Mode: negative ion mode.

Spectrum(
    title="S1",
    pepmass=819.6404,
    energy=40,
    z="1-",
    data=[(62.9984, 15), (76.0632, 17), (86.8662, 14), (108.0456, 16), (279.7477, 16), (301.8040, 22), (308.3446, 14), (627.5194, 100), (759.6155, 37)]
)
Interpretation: Losses from the precursor: C2H4O2 to 759.6155. No confident formula. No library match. tR 11.2 min.

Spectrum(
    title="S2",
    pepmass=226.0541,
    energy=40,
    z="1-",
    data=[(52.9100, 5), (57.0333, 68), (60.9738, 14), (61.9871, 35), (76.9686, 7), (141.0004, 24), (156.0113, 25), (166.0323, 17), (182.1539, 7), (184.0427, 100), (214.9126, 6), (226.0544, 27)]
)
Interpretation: Losses from the precursor: C2H2O to 184.0427, C2H4O2 to 166.0323. No confident formula. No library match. tR 11.4 min.

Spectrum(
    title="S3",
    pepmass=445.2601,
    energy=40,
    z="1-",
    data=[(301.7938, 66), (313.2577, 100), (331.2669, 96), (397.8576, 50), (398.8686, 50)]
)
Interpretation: Best ion formula, uncertain: C26H37O6-. tR 11.5 min.

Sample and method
Species: Homo sapiens; Rickettsia parkeri
Acquired on: Thermo Q Exactive HF hybrid Orbitrap
Sample: material: A549 cells; treatment: Rickettsia parkeri infection; time: 4 days; strain: A549
Study: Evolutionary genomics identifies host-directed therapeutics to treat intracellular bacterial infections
